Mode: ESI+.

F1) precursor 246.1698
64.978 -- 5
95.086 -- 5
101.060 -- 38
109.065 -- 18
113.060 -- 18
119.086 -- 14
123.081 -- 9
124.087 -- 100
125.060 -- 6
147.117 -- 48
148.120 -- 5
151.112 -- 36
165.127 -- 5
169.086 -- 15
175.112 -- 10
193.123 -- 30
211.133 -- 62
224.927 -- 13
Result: Ion C12H24NO4+, likely [M+NH4]+ of C12H20O4; structure open. Confidence 0.93. It comes off at 165 s.
Peak assignments: m/z 211.133 C12H19O3+ | m/z 193.123 C12H17O2+ | m/z 175.112 C12H15O+ | m/z 169.086 C9H13O3+ | m/z 165.127 C11H17O+ | m/z 151.112 C10H15O+ | m/z 147.117 C11H15+ | m/z 125.060 C7H9O2+ | m/z 123.081 C8H11O+ | m/z 119.086 C9H11+ | m/z 113.060 C6H9O2+ | m/z 109.065 C7H9O+ | m/z 101.060 C5H9O2+ | m/z 95.086 C7H11+

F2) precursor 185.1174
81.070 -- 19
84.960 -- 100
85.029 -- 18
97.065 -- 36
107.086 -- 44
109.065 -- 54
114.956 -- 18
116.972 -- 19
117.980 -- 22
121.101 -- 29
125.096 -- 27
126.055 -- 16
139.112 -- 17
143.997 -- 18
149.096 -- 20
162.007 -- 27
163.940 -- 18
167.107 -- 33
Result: Ion C10H17O3+, likely [M+H]+ of C10H16O3; structure open. Confidence 0.84. It comes off at 165 s.
Peak assignments: m/z 167.107 C10H15O2+ | m/z 149.096 C10H13O+ | m/z 139.112 C9H15O+ | m/z 125.096 C8H13O+ | m/z 121.101 C9H13+ | m/z 109.065 C7H9O+ | m/z 107.086 C8H11+ | m/z 97.065 C6H9O+ | m/z 85.029 C4H5O2+ | m/z 81.070 C6H9+

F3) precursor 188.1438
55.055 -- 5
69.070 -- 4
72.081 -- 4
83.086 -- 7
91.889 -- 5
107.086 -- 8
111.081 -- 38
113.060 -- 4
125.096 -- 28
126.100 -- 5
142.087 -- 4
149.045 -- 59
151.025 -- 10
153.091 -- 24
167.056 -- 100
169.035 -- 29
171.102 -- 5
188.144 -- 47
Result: Low-mass fragments fit 107.086 C8H11+, 83.086 C6H11+. It comes off at 166 s.

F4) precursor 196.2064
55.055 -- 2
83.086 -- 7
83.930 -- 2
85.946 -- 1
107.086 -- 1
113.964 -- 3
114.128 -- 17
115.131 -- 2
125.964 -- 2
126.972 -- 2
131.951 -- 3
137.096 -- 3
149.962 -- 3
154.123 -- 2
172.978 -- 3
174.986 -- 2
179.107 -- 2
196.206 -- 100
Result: Likely N,N-Dicyclohexylmethylamine, CN(C1CCCCC1)C1CCCCC1 (C13H25N, [M+H]+). Likely class: Organonitrogen compounds. Confidence 0.83. It comes off at 167 s.
Candidates for C13H25N [M+H]+, with the chance of each: N,N-Dicyclohexylmethylamine, CN(C1CCCCC1)C1CCCCC1 0.83 | something else 0.17
Peak assignments: m/z 196.206 C13H26N+ (precursor) | m/z 114.128 C7H16N+ (*N(C)C1CCCCC1) | m/z 107.086 C8H11+ | m/z 83.086 C6H11+ (*C1CCCCC1) | m/z 55.055 C4H7+

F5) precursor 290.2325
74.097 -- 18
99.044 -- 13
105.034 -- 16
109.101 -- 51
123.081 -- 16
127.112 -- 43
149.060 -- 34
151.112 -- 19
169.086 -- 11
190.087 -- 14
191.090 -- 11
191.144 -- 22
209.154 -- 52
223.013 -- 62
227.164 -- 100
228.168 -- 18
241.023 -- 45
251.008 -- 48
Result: Best ion formula, uncertain: C15H32NO4+. Confidence 0.58. It comes off at 168 s.
Peak assignments: m/z 227.164 C13H23O3+ | m/z 209.154 C13H21O2+ | m/z 191.144 C13H19O+ | m/z 151.112 C10H15O+ | m/z 127.112 C8H15O+ | m/z 123.081 C8H11O+ | m/z 109.101 C8H13+ | m/z 105.034 C7H5O+ | m/z 99.044 C5H7O2+ | m/z 74.097 C4H12N+

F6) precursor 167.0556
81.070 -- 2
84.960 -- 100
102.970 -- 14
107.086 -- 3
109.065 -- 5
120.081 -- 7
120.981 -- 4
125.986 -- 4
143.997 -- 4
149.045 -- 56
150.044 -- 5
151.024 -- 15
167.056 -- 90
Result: Neutral losses: H2O to 149.045. It comes off at 168 s.

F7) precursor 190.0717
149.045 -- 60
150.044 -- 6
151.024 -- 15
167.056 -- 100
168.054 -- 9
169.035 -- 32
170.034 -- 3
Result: Likely siloxane background ion. Confidence 0.95. It comes off at 169 s.

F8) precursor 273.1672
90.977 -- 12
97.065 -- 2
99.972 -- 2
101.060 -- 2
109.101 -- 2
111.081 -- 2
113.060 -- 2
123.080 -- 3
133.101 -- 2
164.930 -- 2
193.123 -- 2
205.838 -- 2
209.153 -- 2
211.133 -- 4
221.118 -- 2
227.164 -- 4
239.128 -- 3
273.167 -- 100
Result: Ion formula C12H26NaO5+; adduct and structure open. Another ion of the same compound would help confirm this. It comes off at 169 s.

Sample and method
Sample: blank injection
Repository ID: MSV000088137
